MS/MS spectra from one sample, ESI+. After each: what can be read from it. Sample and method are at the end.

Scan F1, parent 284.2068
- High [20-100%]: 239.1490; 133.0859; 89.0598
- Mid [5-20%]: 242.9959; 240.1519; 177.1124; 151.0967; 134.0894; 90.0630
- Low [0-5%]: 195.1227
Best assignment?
Tentatively 3,6,9,12,15-Pentaoxaheptadecan-1-ol, CCOCCOCCOCCOCCOCCO (C12H26O6, [M+NH4]+). Likely class: Organooxygen compounds. Confidence 0.55. Retention time: 59 s.
Peak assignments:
  239.1490 C10H23O6+ (C2H7N lost)
  195.1227 C8H19O5+ (C4H11NO lost)
  151.0967 C6H15O4+ (C6H15NO2 lost)
  133.0859 C6H13O3+ (C6H17NO3 lost)
  89.0598 C4H9O2+ (C8H21NO4 lost)
Ranked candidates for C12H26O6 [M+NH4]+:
  3,6,9,12,15-Pentaoxaheptadecan-1-ol, CCOCCOCCOCCOCCOCCO, p=0.55
  not listed, p=0.45

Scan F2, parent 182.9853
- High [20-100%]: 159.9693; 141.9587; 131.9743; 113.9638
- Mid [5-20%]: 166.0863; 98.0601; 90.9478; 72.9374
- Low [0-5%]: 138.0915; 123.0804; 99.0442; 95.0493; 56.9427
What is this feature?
Likely inorganic or metal-containing ion. Confidence 0.80. Retention time: 49 s.

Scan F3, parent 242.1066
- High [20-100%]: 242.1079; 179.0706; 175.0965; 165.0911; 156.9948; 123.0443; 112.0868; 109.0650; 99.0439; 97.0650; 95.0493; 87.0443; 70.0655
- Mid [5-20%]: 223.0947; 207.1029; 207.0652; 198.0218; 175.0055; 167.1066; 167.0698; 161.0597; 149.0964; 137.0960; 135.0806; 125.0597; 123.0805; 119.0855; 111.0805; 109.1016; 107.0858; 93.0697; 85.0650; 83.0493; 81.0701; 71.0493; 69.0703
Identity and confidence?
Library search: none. Formula: undetermined. Low-mass fragments fit 149.0964 C10H13O+, 119.0855 C9H11+, 112.0868 C5H10N3+, 109.1016 C8H13+, 107.0858 C8H11+, 93.0697 C7H9+, 81.0701 C6H9+, 70.0655 C4H8N+, 69.0703 C5H9+. Retention time: 49 s.

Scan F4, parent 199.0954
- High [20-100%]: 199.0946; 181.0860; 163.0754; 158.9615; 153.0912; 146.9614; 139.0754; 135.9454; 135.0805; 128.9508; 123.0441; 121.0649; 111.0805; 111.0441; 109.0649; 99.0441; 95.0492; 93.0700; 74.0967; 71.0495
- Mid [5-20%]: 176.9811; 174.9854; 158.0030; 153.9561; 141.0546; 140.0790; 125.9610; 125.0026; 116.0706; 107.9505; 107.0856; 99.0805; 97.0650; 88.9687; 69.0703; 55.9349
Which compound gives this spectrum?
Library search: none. Formula: undetermined. Precursor loses H2O to 181.0860, 2 H2O to 163.0754, C2H4O2 to 139.0754, CH2O2 + H2O to 135.0805. Low-mass fragments fit 107.0856 C8H11+, 93.0700 C7H9+, 71.0495 C4H7O+, 69.0703 C5H9+. Retention time: 50 s.

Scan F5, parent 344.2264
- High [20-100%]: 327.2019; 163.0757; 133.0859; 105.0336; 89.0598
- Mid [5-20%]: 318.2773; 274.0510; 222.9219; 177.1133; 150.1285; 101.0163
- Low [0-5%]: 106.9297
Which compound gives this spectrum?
[M+NH4]+ of C14H30O8, probably heptaethylene glycol, OCCOCCOCCOCCOCCOCCOCCO. Likely class: Organooxygen compounds. Confidence 0.87. Retention time: 52 s.
Peak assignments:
  327.2019 C14H31O8+ (NH3 lost)
  177.1133 C8H17O4+ (*CCOCCOCCOCCO)
  163.0757 C10H11O2+ (C4H23NO6 lost)
  150.1285 C10H16N+ (C4H18O8 lost)
  133.0859 C6H13O3+ (*CCOCCOCCO)
  105.0336 C7H5O+
  89.0598 C4H9O2+ (*CCOCCO)
Ranked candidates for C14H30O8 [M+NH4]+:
  heptaethylene glycol, OCCOCCOCCOCCOCCOCCOCCO, p=0.87
  not listed, p=0.13

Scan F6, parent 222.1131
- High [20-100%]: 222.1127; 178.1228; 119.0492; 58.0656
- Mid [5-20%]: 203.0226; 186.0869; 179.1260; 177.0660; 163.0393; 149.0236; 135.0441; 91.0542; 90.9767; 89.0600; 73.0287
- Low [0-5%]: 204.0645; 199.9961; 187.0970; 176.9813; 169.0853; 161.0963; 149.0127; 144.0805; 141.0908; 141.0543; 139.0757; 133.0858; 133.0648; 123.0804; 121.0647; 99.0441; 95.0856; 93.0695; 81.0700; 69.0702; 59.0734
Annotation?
Ion formula probably C12H16NO3+. Confidence 0.61. Retention time: 52 s.
Peak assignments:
  222.1127 C12H16NO3+ (precursor)
  178.1228 C11H16NO+ (CO2 lost)
  169.0853 C9H13O3+ (C3H3N lost)
  163.0393 C9H7O3+ (C3H9N lost)
  161.0963 C11H13O+ (CH3NO2 lost)
  149.0236 C8H5O3+ (C4H11N lost)
  144.0805 C10H10N+ (C2H6O3 lost)
  141.0908 C8H13O2+ (C4H3NO lost)
  141.0543 C7H9O3+ (C5H7N lost)
  139.0757 C8H11O2+ (C4H5NO lost)
  135.0441 C8H7O2+ (C4H9NO lost)
  133.0648 C9H9O+ (C3H7NO2 lost)
  123.0804 C8H11O+ (C4H5NO2 lost)
  121.0647 C8H9O+ (C4H7NO2 lost)
  119.0492 C8H7O+ (C4H9NO2 lost)
  99.0441 C5H7O2+ (C7H9NO lost)
  95.0856 C7H11+ (C5H5NO3 lost)
  93.0695 C7H9+ (C5H7NO3 lost)
  91.0542 C7H7+ (C5H9NO3 lost)
  81.0700 C6H9+ (C6H7NO3 lost)
  73.0287 C3H5O2+ (C9H11NO lost)
  69.0702 C5H9+ (C7H7NO3 lost)
  58.0656 C3H8N+ (C9H8O3 lost)

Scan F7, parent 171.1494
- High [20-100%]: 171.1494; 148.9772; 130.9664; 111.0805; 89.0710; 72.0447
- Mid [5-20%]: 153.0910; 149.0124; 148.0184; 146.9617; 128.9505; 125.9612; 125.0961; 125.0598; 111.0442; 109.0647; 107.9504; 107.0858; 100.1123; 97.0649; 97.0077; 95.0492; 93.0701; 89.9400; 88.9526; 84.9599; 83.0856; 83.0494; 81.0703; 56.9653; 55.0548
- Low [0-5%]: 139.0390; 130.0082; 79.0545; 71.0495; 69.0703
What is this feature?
Ion formula probably C9H19N2O+. Much of the strong signal is not assigned to this ion. Retention time: 49 s.

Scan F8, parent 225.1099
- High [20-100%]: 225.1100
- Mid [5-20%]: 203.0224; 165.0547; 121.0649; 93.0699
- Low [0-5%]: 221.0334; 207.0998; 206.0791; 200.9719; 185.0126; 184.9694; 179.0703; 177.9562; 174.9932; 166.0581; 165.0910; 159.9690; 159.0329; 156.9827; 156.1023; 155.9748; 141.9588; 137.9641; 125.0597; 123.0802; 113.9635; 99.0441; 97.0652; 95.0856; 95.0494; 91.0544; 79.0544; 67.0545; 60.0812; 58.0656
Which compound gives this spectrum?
C10H18NaO4+; most likely C10H18O4 as [M+Na]+. No structure assigned. Retention time: 52 s.

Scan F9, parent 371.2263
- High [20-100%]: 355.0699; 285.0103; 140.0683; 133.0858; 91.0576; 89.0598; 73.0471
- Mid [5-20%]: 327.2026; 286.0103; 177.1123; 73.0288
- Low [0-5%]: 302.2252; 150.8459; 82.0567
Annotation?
The ion is C16H35O9+. This scan alone may not settle the call. Much of the strong signal is not assigned to this ion. Retention time: 55 s.

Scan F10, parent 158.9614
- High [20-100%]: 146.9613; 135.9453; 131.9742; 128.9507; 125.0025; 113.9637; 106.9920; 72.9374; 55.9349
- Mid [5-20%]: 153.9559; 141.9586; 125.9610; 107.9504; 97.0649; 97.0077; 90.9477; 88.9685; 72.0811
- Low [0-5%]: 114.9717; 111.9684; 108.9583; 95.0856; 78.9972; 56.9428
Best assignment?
Likely inorganic or metal-containing ion. Confidence 0.80. Retention time: 58 s.

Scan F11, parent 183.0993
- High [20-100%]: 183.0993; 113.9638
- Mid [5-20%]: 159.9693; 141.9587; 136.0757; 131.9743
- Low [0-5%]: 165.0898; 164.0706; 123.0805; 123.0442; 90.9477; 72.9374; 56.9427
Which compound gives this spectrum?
The ion is C6H11N6O+. This scan alone may not settle the call. Retention time: 59 s.

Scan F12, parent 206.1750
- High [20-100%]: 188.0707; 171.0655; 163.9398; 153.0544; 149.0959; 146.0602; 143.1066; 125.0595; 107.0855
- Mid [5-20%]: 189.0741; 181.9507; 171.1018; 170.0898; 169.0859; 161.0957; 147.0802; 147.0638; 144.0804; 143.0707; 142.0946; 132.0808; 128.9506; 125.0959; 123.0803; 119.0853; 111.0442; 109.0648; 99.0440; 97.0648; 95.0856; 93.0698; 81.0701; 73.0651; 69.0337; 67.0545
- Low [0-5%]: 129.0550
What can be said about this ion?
The ion is C10H24NO3+. This scan alone may not settle the call. Much of the strong signal is not assigned to this ion. Retention time: 58 s.

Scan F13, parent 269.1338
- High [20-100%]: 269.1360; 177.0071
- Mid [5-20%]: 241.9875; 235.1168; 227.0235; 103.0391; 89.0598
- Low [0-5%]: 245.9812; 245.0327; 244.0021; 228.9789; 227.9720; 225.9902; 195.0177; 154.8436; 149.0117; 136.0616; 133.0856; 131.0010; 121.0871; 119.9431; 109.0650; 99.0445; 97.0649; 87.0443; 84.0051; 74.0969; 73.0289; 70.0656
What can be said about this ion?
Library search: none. Formula: undetermined. Low-mass fragments fit 103.0391 C4H7O3+, 99.0445 C5H7O2+, 89.0598 C4H9O2+, 87.0443 C4H7O2+, 74.0969 C4H12N+, 73.0289 C3H5O2+, 70.0656 C4H8N+. Retention time: 57 s.

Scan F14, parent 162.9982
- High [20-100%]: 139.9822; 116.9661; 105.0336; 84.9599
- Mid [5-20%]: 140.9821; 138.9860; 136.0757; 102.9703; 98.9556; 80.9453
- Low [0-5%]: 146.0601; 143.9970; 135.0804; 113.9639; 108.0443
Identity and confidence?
Likely inorganic or metal-containing ion. This scan alone may not settle the call. Confidence 0.78. Retention time: 54 s.

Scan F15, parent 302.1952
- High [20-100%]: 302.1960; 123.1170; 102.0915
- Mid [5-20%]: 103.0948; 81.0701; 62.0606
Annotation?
Tentatively CC1(C)CC(OC(=O)CCC(=O)O)CC(C)(C)N1CCO (C15H27NO5, [M+H]+). Confidence 0.64. Retention time: 47 s.
Peak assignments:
  302.1960 C15H28NO5+ (precursor)
  123.1170 C9H15+ (C6H13NO5 lost)
  102.0915 C5H12NO+
  81.0701 C6H9+
  62.0606 C2H8NO+
Ranked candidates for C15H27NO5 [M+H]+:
  CC1(C)CC(OC(=O)CCC(=O)O)CC(C)(C)N1CCO, p=0.64
  CC1(C)CC(O)CC(C)(C)N1CCOC(=O)CCC(=O)O, p=0.05
  CCON1C(C)(C)CC(OC(=O)CCC(=O)O)CC1(C)C, p=0.04
  CC(O)N1C(C)(C)CC(OC(=O)CCC(=O)O)CC1(C)C, p=0.03
  not listed, p=0.24

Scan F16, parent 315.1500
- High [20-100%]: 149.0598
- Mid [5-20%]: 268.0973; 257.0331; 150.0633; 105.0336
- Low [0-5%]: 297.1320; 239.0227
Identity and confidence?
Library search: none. Candidate ion formulas, none certain: C19H24O2P+, score 0.17. Retention time: 56 s.

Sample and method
Organism: Homo sapiens
MS platform: Q Exactive
Study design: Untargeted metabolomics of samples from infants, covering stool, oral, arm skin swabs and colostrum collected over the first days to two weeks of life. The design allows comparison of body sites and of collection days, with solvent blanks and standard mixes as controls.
Time: day 7
Material: feces
Extract: ethanol-water (9:1)
Method: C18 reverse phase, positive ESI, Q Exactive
Tags: SEED, untargeted metabolomics, fecal
